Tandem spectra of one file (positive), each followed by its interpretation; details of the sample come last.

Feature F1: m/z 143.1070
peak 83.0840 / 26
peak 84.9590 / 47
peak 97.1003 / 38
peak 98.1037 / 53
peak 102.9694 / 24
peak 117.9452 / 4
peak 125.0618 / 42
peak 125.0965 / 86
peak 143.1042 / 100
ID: Neutral losses: H2O to 125.0965, CH2O2 to 97.1003. Small ions: 97.1003 C7H13+, 83.0840 C6H11+. Retention 169 s.

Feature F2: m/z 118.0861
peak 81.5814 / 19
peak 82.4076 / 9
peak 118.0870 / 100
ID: Best ion formula, uncertain: C5H12NO2+. This scan alone may not settle the call. Retention 169 s.

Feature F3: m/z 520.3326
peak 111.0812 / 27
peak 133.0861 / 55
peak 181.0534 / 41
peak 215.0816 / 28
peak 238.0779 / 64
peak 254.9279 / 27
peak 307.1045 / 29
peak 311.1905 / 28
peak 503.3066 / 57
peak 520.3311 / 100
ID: Best ion formula, uncertain: C22H50NO12+. Retention 171 s.

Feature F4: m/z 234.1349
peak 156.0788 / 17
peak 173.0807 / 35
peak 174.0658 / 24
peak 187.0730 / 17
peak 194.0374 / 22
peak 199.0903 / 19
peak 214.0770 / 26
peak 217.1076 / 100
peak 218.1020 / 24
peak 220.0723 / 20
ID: Composition C10H20NO5+; not identified further. This scan alone may not settle the call. Retention 171 s.
Candidates, with the chance of each: Hopantenic acid, CC(C)(CO)C(O)C(=O)NCCCC(=O)O as [M+H]+ (9%); Lactone G (AA-DEG), O=C1CCCCC(=O)OCCOCCO1 as [M+NH4]+ (5%); other (86%)
Fragment ions: 218.1020 = C9H16NO5+ loss of CH4; 217.1076 = C10H17O5+ loss of NH3; 173.0807 = C8H13O4+ loss of C2H7NO

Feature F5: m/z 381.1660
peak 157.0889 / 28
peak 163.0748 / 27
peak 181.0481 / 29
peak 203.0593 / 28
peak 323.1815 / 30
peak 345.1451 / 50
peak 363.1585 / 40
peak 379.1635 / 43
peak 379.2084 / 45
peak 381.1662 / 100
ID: Neutral losses: 2 H2O to 345.1451. Retention 173 s.

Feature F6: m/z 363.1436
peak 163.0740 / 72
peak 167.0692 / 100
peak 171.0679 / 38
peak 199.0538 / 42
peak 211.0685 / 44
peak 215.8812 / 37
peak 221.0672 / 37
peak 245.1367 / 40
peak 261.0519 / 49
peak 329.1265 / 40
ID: Best ion formula, uncertain: C19H23O7+. Some main peaks are unassigned, so the spectrum may be mixed. Retention 174 s.

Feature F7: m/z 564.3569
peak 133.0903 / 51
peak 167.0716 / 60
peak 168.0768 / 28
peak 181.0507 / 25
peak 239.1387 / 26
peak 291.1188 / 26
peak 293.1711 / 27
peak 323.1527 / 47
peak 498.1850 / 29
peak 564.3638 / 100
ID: Best ion formula, uncertain: C24H54NO13+. This scan alone may not settle the call. Retention 175 s.

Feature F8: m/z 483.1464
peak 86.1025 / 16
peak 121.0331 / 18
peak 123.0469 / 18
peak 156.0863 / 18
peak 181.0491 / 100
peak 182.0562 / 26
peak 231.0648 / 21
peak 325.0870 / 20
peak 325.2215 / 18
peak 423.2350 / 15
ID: Best ion formula, uncertain: C22H27O12+. Another ion of the same compound would help confirm this. Retention 175 s.

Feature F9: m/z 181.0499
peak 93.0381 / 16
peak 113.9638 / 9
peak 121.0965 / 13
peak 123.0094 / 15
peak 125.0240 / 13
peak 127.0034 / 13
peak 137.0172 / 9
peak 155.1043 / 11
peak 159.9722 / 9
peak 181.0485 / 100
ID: Best ion formula, uncertain: C9H9O4+. This scan alone may not settle the call. Retention 176 s.

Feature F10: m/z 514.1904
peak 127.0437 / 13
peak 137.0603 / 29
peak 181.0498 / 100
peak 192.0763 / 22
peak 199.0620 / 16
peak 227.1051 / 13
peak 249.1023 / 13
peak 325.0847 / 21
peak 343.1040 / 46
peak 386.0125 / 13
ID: Best ion formula, uncertain: C23H32NO12+. Retention 177 s.
Candidates for C23H28O12 [M+NH4]+, with the chance of each: COc1cc(C(=O)OCC2OC(OCCc3ccc(O)c(O)c3)C(O)C(O)C2O)cc(OC)c1O (10%); COc1cc(CO)ccc1OC1OC(COC(=O)c2cc(OC)c(O)c(OC)c2)C(O)C(O)C1O (8%); COc1cc(C(=O)OCC2OC(Oc3cc(CCO)ccc3O)C(O)C(O)C2O)cc(OC)c1O (4%); COc1cc(C(=O)OCC2OC(Oc3ccc(CCO)cc3O)C(O)C(O)C2O)cc(OC)c1O (4%); other (74%)
Fragment ions: 343.1040 = C15H19O9+; 227.1051 = C15H15O2+; 181.0498 = C9H9O4+; 137.0603 = C8H9O2+

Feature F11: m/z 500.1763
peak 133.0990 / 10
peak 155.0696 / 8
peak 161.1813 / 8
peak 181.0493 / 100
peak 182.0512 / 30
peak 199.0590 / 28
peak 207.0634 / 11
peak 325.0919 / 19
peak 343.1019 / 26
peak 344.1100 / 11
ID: Likely formula C22H26O12 ([M+NH4]+, ion C22H30NO12+). Retention 178 s.
Candidates for C22H26O12 [M+NH4]+, with the chance of each: 4-Hydroxy-2-methoxyphenol 1-O-(6-O-syringoyl)glucoside, COc1cc(O)ccc1OC1OC(COC(=O)c2cc(OC)c(O)c(OC)c2)C(O)C(O)C1O (37%); COc1cc(OC2OC(COC(=O)c3cc(OC)c(O)c(OC)c3)C(O)C(O)C2O)ccc1O (15%); COc1ccc(OC2OC(COC(=O)c3cc(OC)c(O)c(OC)c3)C(O)C(O)C2O)c(O)c1 (11%); other (37%)
Fragment ions: 343.1019 = C15H19O9+; 325.0919 = C15H17O8+; 207.0634 = C11H11O4+; 199.0590 = C9H11O5+; 181.0493 = C9H9O4+; 155.0696 = C8H11O3+

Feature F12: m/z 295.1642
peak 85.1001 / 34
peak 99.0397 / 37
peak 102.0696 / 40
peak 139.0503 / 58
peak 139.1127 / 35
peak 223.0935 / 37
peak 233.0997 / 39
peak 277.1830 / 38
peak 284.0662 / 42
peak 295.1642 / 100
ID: Small ions: 139.1127 C9H15O+, 85.1001 C6H13+. Retention 178 s.

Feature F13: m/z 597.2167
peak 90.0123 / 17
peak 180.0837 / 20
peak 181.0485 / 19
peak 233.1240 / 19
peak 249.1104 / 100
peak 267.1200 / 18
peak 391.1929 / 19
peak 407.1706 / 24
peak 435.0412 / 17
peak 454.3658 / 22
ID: Best ion formula, uncertain: C28H37O14+. Retention 179 s.

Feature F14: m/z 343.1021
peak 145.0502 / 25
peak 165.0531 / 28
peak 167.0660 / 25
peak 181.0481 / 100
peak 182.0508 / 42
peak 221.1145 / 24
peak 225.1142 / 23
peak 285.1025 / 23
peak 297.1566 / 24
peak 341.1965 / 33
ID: Best ion formula, uncertain: C15H19O9+. This scan alone may not settle the call. Some main peaks are unassigned, so the spectrum may be mixed. Retention 179 s.

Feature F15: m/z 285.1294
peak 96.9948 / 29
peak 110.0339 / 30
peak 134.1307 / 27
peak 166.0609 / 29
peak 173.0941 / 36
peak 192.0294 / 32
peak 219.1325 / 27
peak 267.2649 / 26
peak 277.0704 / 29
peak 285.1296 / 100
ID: Best ion formula, uncertain: C12H22NaO6+. Another ion of the same compound would help confirm this. Some main peaks are unassigned, so the spectrum may be mixed. Retention 180 s.

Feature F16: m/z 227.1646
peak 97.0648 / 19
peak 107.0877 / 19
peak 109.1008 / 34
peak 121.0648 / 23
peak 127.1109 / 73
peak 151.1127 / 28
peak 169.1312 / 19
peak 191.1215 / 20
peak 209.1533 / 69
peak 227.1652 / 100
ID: Composition C13H23O3+; not identified further. Retention 180 s.

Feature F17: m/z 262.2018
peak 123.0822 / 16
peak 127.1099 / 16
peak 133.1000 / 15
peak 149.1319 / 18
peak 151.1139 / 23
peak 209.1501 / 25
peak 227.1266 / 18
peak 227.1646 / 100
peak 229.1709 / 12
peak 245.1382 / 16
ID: Best ion formula, uncertain: C13H28NO4+. Some main peaks are unassigned, so the spectrum may be mixed. Retention 180 s.

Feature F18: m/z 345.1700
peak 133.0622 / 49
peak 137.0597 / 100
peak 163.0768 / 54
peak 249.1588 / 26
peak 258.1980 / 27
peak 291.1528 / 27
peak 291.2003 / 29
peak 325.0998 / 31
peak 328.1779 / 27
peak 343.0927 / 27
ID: Likely formula C20H24O5 ([M+H]+, ion C20H25O5+). Some main peaks are unassigned, so the spectrum may be mixed. Retention 182 s.

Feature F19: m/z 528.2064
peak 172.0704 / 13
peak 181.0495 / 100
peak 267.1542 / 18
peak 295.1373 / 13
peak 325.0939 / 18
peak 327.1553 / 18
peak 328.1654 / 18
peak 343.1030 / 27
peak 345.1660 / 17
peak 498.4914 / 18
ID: Best ion formula, uncertain: C24H34NO12+. Retention 183 s.
Fragment ions: 343.1030 = C15H19O9+; 325.0939 = C15H17O8+; 295.1373 = C12H23O8+; 181.0495 = C9H9O4+

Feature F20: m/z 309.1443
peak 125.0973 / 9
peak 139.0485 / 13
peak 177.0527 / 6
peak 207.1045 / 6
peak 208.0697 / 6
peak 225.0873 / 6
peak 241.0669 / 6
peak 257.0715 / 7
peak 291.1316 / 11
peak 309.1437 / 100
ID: Best ion formula, uncertain: C15H21N2O5+. This scan alone may not settle the call. Retention 185 s.

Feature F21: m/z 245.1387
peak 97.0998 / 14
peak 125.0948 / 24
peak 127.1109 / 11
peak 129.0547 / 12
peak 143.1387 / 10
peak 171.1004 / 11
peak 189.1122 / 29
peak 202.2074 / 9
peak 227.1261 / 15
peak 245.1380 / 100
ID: Composition C12H21O5+; not identified further. This scan alone may not settle the call. Retention 186 s.

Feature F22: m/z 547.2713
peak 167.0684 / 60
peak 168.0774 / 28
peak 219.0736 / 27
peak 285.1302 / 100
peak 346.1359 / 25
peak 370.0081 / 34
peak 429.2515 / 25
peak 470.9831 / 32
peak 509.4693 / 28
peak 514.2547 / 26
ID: Best ion formula, uncertain: C24H44NaO12+. Another ion of the same compound would help confirm this. Some main peaks are unassigned, so the spectrum may be mixed. Retention 187 s.

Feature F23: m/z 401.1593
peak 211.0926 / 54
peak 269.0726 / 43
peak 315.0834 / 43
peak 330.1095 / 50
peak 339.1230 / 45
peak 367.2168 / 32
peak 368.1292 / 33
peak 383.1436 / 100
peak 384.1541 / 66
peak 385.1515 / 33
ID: Best ion formula, uncertain: C22H25O7+. This scan alone may not settle the call. Some main peaks are unassigned, so the spectrum may be mixed. Retention 190 s.

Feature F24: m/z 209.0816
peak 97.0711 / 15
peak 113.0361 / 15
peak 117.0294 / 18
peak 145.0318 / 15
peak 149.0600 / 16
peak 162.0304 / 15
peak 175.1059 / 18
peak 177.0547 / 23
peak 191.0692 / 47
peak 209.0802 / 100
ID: Composition C11H13O4+; not identified further. Retention 190 s.

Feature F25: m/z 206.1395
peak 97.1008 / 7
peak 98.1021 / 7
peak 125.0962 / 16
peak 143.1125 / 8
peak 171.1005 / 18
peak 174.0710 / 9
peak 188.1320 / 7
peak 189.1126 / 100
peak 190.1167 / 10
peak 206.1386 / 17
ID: [M+NH4]+ of C9H16O4, probably Azelaic acid, O=C(O)CCCCCCCC(=O)O. This scan alone may not settle the call. Retention 191 s.
Candidates for C9H16O4 [M+NH4]+, with the chance of each: Azelaic acid, O=C(O)CCCCCCCC(=O)O (84%); other (16%)
Fragment ions: 206.1386 = C9H20NO4+ precursor; 189.1126 = C9H17O4+ loss of NH3; 171.1005 = C9H15O3+ loss of H2O + NH3; 125.0962 = C8H13O+ loss of CH7NO3; 97.1008 = C7H13+

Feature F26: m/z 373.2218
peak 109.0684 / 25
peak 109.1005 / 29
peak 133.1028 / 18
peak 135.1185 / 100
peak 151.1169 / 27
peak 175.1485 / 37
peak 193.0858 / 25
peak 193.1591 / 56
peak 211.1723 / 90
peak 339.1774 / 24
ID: Likely formula C19H32O7 ([M+H]+, ion C19H33O7+). Some main peaks are unassigned, so the spectrum may be mixed. Retention 192 s.

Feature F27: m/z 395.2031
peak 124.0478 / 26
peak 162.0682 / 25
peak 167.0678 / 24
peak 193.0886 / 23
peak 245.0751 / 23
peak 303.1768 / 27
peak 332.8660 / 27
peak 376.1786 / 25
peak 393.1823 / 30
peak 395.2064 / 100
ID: Composition C19H32NaO7+; not identified further. Another ion of the same compound would help confirm this. Some main peaks are unassigned, so the spectrum may be mixed. Retention 192 s.

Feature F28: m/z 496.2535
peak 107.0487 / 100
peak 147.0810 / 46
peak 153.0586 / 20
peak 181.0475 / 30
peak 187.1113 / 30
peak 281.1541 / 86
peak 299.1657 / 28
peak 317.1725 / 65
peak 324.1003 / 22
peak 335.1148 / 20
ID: Best ion formula, uncertain: C25H38NO9+. Retention 195 s.
Candidates for C25H34O9 [M+NH4]+, with the chance of each: OCC1OC(OC(CCc2ccc(O)cc2)CC(O)CCc2ccc(O)cc2)C(O)C(O)C1O (38%); OCC1OC(OC(CCc2ccc(O)cc2)C(O)CCCc2ccc(O)cc2)C(O)C(O)C1O (4%); other (58%)
Fragment ions: 335.1148 = C17H19O7+; 317.1725 = C19H25O4+; 299.1657 = C19H23O3+; 187.1113 = C13H15O+; 147.0810 = C10H11O+; 107.0487 = C7H7O+

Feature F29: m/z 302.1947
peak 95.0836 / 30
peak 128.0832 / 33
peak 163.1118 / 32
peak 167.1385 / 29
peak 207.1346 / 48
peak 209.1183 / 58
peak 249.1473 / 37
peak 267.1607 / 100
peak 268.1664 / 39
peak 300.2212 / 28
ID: Best ion formula, uncertain: C15H28NO5+. Some main peaks are unassigned, so the spectrum may be mixed. Retention 195 s.

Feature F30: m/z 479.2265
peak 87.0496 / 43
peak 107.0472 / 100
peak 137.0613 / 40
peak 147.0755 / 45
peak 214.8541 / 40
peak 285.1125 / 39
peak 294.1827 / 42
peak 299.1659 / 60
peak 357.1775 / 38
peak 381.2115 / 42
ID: Best ion formula, uncertain: C25H35O9+. This scan alone may not settle the call. Some main peaks are unassigned, so the spectrum may be mixed. Retention 195 s.

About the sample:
Organism: Homo sapiens
Mass spectrometer: maXis
This injection: method: C18 positive ESI, maXis Q-TOF; time: week 9; treatment: personal products resumed; clinical group: healthy; material: skin swab, Face
Title: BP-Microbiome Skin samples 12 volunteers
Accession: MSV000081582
